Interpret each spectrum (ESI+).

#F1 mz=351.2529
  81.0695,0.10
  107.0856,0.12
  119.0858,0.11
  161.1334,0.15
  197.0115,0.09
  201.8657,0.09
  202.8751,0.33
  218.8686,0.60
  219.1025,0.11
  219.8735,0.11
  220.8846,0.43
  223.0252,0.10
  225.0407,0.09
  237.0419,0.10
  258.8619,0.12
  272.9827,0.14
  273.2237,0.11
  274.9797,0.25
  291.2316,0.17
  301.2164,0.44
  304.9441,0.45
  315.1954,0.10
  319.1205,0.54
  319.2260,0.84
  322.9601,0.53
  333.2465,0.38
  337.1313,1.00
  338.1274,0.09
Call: Ion C21H35O4+, likely [M+H]+ of C21H34O4; structure open. Some main peaks are unassigned, so the spectrum may be mixed. The spectrum may be mixed. Eluted at 782 s. Collision energy 32.

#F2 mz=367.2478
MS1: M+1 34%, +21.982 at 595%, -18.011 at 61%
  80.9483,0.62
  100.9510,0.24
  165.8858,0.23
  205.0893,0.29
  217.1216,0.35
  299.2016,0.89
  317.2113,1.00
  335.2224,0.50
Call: Ion C21H35O5+, likely [M+H]+ of C21H34O5; structure open. (p = 0.71). Eluted at 782 s. Collision energy 32.
Fragment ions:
299.2016 C20H27O2+ (loss of CH8O3)
317.2113 C20H29O3+ (loss of CH6O2)
335.2224 C20H31O4+ (loss of CH4O)
Structure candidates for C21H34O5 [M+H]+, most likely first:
Prostaglandin E2 methyl ester, CCCCCC(O)C=CC1C(O)CC(=O)C1CC=CCCCC(=O)OC: 9%
CCCCC(O)CC=CC1C(O)CC(=O)C1CC=CCCCC(=O)OC: 4%
not listed: 87%

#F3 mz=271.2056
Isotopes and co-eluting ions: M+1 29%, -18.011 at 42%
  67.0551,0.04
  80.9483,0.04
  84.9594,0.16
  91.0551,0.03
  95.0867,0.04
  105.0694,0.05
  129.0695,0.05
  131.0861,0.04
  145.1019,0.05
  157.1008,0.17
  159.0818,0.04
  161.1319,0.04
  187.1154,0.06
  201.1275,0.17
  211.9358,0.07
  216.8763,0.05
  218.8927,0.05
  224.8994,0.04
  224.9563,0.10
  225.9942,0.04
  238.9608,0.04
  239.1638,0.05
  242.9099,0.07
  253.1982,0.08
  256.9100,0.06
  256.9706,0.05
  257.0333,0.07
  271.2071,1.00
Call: Tentative composition C19H27O+. Eluted at 782 s. Collision energy 32.

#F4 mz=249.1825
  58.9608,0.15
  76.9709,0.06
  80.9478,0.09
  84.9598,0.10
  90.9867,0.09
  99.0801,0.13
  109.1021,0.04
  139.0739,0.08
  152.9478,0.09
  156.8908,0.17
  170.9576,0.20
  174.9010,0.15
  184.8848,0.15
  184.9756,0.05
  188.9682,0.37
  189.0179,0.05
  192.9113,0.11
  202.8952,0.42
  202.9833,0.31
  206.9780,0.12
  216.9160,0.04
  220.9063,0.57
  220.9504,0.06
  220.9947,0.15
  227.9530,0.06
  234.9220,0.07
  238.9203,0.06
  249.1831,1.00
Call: Reads as inorganic or metal-containing ion. (p = 0.80) The spectrum may be mixed. Eluted at 783 s. Collision energy 32.

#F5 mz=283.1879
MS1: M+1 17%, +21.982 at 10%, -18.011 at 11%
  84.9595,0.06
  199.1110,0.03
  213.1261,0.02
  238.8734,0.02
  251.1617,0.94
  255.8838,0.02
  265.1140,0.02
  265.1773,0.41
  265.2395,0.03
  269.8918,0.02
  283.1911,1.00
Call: Mass differences fit H2O to 265.1773, CH4O to 251.1617. Eluted at 783 s. Collision energy 32.

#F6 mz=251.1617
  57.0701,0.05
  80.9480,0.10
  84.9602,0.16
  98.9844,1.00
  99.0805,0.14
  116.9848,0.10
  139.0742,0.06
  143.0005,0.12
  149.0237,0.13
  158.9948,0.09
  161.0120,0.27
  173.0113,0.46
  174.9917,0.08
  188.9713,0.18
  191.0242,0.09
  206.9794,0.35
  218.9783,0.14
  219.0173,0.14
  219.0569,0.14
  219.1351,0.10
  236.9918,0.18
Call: Fragments with one fitting formula: 99.0805 C6H11O+, 57.0701 C4H9+. The spectrum may be mixed. Eluted at 783 s. Collision energy 32.

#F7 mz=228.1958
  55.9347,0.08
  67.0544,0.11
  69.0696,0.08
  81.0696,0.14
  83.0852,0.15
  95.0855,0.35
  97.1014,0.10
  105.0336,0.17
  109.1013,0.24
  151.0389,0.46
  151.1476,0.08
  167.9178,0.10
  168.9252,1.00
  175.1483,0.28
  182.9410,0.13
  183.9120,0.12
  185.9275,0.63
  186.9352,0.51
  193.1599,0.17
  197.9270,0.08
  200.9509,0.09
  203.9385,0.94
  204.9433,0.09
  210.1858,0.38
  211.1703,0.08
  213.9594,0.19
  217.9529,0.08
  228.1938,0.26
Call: Tentative composition C13H26NO2+. This ion alone may not settle the call. Some main peaks are unassigned, so the spectrum may be mixed. The spectrum may be mixed. Eluted at 784 s. Collision energy 32.

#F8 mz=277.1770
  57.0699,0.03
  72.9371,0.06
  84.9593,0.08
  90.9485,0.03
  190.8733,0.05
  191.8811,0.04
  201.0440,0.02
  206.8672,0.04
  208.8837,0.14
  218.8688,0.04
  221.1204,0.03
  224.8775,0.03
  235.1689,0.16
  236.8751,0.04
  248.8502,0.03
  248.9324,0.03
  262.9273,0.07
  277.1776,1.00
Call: Reads as inorganic or metal-containing ion. (p = 0.80) The spectrum may be mixed. Eluted at 784 s. Collision energy 32.

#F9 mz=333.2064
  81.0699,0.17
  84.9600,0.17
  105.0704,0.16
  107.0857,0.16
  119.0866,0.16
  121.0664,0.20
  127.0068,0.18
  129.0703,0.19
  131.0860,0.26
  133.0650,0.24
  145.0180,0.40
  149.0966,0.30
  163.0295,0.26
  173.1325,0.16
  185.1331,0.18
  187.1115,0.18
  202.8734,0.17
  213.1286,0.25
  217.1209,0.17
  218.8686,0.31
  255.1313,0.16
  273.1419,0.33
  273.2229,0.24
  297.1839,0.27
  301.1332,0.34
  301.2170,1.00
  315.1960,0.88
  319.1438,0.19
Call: Mass differences fit H2O to 315.1960. Fragments with one fitting formula: 173.1325 C13H17+, 149.0966 C10H13O+, 131.0860 C10H11+, 129.0703 C10H9+, 107.0857 C8H11+, 105.0704 C8H9+, 81.0699 C6H9+. The spectrum may be mixed. Eluted at 784 s. Collision energy 32.

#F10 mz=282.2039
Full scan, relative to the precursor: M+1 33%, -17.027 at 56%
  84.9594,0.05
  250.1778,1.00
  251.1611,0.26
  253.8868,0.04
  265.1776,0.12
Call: Mass differences fit NH3 to 265.1776, CH5N to 251.1611, CH4O to 250.1778. Eluted at 784 s. Collision energy 32.

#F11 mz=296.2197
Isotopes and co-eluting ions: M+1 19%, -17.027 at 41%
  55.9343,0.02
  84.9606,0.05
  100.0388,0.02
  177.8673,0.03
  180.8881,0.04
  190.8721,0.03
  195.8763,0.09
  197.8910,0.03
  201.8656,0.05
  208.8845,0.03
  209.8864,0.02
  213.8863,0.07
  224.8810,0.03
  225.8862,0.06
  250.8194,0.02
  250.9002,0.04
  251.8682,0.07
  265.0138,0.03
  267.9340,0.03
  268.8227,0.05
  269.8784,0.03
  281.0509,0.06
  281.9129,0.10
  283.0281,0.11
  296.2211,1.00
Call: Reads as inorganic or metal-containing ion. (p = 0.80). Eluted at 784 s. Collision energy 32.

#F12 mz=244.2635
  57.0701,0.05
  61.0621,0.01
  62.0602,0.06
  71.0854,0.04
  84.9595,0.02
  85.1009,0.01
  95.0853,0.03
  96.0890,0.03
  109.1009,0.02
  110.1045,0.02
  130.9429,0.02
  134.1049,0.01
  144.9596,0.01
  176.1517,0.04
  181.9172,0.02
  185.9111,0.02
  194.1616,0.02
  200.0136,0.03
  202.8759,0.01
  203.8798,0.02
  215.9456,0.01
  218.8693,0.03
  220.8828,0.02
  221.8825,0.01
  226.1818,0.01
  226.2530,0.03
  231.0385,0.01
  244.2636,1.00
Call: Tentative composition C15H34NO+. The spectrum may be mixed. Eluted at 784 s. Collision energy 32.

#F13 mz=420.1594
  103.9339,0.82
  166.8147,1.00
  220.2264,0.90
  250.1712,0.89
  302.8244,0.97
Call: Reads as iron adduct ion (FeC18H35NO4Cl+). This scan alone may not settle the call. (p = 0.81). Eluted at 785 s. Collision energy 32.

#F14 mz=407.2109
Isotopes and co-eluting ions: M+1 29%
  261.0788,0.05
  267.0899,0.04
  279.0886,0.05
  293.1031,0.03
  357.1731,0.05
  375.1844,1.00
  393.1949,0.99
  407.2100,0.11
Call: Reads as metal adduct ion. (p = 0.52). Eluted at 785 s. Collision energy 32.

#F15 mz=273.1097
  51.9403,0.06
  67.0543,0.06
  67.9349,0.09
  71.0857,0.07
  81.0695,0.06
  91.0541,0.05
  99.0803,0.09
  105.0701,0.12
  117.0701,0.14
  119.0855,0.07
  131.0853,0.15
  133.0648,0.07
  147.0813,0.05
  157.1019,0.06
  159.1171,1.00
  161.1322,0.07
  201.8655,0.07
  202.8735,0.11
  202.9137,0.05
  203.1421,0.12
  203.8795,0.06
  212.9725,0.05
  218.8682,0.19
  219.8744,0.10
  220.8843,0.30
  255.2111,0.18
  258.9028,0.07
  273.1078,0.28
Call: [M+Na]+ of C14H18O4; a weak lead is Dipropyl phthalate, CCCOC(=O)c1ccccc1C(=O)OCCC or something close to it. Class: Benzene and substituted derivatives. This ion alone may not settle the call. (p = 0.68) The spectrum may be mixed. Eluted at 785 s. Collision energy 32.
Fragment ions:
67.0543 C5H7+
71.0857 C5H11+
81.0695 C6H9+
91.0541 C7H7+
99.0803 C6H11O+
105.0701 C8H9+
117.0701 C9H9+
119.0855 C9H11+
131.0853 C10H11+
133.0648 C9H9O+
147.0813 C10H11O+
157.1019 C12H13+
159.1171 C12H15+
161.1322 C12H17+
273.1078 C14H18NaO4+ precursor

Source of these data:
Organism: Homo sapiens
Mass spectrometer: Thermo Q Exactive HF-X Orbitrap
Material: seminal plasma
Birth outcome: Not-live birth
Clinical group: low semen quality
Sample: seminal quality: LSQ; chromatography: Reversed phase; Acquity UPLC HSS T3 C18 (100 x 2.1mm, 1.8um)
Title: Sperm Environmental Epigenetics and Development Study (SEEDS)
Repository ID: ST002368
